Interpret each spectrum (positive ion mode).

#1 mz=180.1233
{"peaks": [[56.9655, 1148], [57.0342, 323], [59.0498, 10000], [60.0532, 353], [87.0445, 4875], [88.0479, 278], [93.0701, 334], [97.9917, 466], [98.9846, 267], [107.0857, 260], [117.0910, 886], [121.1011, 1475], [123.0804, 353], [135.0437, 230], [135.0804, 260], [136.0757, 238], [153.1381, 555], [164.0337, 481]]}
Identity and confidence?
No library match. No formula scored well. Low-mass fragments fit 117.0910 C6H13O2+, 59.0498 C3H7O+. RT 580 s.

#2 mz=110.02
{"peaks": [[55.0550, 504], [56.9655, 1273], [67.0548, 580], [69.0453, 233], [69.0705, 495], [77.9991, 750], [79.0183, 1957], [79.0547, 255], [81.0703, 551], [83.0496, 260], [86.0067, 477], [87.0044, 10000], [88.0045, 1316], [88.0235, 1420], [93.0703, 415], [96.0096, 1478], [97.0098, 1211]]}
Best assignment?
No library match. No formula scored well. RT 580 s.

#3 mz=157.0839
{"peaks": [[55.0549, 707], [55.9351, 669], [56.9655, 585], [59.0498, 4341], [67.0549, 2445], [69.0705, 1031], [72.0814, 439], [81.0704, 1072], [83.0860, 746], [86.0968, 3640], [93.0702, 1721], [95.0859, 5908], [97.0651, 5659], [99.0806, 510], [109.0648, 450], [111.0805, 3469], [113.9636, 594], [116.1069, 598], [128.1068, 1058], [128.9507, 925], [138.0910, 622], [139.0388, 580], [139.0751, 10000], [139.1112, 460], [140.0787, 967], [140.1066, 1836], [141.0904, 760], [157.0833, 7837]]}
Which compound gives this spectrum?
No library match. No formula scored well. Low-mass fragments fit 59.0498 C3H7O+. RT 582 s.

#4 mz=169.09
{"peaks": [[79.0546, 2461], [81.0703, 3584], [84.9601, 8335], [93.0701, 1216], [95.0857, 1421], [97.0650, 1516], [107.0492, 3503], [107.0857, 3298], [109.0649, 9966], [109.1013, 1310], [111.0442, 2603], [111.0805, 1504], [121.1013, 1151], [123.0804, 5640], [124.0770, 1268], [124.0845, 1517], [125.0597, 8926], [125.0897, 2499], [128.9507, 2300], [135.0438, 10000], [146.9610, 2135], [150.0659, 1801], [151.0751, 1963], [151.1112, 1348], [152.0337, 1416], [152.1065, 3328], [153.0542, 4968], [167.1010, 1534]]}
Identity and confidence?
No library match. No formula scored well. RT 584 s.

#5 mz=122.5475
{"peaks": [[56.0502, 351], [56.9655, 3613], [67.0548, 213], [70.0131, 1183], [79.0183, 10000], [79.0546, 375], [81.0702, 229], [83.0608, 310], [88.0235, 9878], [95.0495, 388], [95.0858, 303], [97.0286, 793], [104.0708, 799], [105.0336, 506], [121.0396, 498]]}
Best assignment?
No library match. No formula scored well. RT 584 s.

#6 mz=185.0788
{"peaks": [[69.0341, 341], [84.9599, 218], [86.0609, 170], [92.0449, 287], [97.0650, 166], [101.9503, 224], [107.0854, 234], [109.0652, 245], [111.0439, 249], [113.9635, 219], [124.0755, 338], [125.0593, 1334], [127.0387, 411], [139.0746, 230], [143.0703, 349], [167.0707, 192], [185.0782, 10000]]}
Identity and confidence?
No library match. No formula scored well. Low-mass fragments fit 107.0854 C8H11+. RT 586 s.

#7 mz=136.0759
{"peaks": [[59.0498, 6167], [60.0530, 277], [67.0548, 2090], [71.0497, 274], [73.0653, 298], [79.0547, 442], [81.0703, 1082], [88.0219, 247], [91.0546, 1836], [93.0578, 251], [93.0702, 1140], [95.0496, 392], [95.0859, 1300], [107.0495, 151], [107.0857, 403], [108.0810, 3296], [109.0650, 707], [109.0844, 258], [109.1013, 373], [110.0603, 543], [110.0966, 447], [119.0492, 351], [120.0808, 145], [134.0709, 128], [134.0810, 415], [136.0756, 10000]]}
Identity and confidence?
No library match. No formula scored well. Low-mass fragments fit 110.0603 C6H8NO+, 109.0650 C7H9O+, 108.0810 C7H10N+, 95.0496 C6H7O+, 93.0702 C7H9+, 91.0546 C7H7+, 81.0703 C6H9+, 79.0547 C6H7+, 67.0548 C5H7+, 59.0498 C3H7O+. Commonly read as 91.0546 (benzyl or tropylium), though other structures fit. RT 586 s.

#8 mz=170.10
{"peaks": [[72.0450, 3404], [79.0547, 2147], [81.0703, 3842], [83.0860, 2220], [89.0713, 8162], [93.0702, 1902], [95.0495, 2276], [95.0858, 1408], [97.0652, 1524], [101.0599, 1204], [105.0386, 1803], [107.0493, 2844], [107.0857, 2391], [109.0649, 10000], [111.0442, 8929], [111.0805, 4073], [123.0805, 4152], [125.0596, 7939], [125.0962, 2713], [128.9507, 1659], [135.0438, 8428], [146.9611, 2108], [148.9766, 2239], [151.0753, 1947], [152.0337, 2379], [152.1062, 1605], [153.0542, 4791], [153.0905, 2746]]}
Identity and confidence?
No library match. No formula scored well. Low-mass fragments fit 107.0857 C8H11+, 95.0858 C7H11+, 93.0702 C7H9+, 89.0713 C3H9N2O+, 83.0860 C6H11+, 81.0703 C6H9+, 79.0547 C6H7+. RT 587 s.

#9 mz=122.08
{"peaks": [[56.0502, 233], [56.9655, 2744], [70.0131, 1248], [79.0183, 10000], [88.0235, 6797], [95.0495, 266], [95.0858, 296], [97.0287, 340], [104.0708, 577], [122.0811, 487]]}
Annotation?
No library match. No formula scored well. Low-mass fragments fit 104.0708 C4H10NO2+. RT 588 s.

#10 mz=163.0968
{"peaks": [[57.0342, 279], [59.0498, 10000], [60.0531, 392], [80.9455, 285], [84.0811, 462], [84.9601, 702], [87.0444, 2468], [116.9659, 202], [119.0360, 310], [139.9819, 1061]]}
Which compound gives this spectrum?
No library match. No formula scored well. Low-mass fragments fit 87.0444 C4H7O2+, 59.0498 C3H7O+. RT 590 s.

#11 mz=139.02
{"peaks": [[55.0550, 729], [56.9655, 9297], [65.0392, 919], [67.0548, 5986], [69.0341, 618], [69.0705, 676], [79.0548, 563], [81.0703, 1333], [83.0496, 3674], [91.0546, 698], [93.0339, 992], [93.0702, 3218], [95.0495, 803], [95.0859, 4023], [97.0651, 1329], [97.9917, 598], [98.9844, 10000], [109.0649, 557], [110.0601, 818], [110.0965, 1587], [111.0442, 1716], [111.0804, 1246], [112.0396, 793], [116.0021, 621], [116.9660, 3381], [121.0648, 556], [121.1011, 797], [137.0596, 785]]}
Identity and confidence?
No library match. No formula scored well. Low-mass fragments fit 93.0339 C6H5O+, 91.0546 C7H7+, 79.0548 C6H7+, 67.0548 C5H7+, 65.0392 C5H5+. RT 590 s.

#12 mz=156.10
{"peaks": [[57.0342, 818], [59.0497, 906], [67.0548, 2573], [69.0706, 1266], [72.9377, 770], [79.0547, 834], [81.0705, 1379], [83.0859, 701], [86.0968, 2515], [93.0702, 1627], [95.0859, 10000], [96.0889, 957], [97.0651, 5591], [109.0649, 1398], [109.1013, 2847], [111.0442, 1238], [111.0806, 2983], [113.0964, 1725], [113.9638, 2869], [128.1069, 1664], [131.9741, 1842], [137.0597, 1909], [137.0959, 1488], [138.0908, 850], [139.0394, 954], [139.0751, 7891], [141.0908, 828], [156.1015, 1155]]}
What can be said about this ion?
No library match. No formula scored well. Low-mass fragments fit 109.1013 C8H13+, 86.0968 C5H12N+, 59.0497 C3H7O+. Commonly read as 86.0968 (leucine or isoleucine immonium), though other structures fit. RT 590 s.

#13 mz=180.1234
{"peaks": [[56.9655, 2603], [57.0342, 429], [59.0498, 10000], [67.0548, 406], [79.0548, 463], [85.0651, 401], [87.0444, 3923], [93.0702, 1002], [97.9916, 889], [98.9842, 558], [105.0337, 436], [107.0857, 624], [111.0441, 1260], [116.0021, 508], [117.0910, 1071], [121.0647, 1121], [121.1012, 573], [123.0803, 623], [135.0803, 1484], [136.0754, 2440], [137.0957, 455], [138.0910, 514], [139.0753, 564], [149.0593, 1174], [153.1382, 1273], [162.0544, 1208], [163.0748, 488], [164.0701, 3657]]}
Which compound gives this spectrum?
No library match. No formula scored well. Low-mass fragments fit 59.0498 C3H7O+. RT 592 s.

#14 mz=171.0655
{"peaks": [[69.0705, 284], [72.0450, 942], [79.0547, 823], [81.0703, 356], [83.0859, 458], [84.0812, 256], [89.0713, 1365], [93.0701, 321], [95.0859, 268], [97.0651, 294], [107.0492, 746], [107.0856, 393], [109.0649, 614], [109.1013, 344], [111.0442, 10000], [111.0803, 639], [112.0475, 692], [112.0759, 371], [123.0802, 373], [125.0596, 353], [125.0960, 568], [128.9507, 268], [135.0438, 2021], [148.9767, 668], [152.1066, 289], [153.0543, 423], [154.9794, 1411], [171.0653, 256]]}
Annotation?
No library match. No formula scored well. Low-mass fragments fit 111.0442 C6H7O2+, 109.0649 C7H9O+, 107.0492 C7H7O+, 89.0713 C3H9N2O+, 79.0547 C6H7+. RT 592 s.

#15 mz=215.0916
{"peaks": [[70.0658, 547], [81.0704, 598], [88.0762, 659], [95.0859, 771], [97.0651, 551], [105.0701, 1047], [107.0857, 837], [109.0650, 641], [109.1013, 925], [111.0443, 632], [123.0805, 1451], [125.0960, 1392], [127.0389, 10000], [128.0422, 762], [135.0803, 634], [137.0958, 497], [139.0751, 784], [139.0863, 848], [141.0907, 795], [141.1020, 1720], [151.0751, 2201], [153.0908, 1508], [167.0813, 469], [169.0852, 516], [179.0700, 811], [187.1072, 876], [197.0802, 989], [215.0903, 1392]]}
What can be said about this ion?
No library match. No formula scored well. Low-mass fragments fit 123.0805 C8H11O+, 111.0443 C6H7O2+, 109.1013 C8H13+, 109.0650 C7H9O+, 107.0857 C8H11+, 105.0701 C8H9+, 97.0651 C6H9O+, 95.0859 C7H11+, 81.0704 C6H9+, 70.0658 C4H8N+. RT 592 s.

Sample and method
Species: Nostoc punctiforme
Mass spectrometer: Q Exactive
Preparation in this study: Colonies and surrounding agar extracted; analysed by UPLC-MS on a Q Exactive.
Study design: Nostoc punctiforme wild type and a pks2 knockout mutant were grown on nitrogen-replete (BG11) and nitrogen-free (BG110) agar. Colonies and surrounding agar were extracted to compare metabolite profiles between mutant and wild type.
Medium: BG110 agar (no nitrogen)
Strain: ATCC 29133 (PCC 73102)
Extract: colony and surrounding agar
Genotype: wild type
Dataset: Nostoc punctiforme ATCC 29133
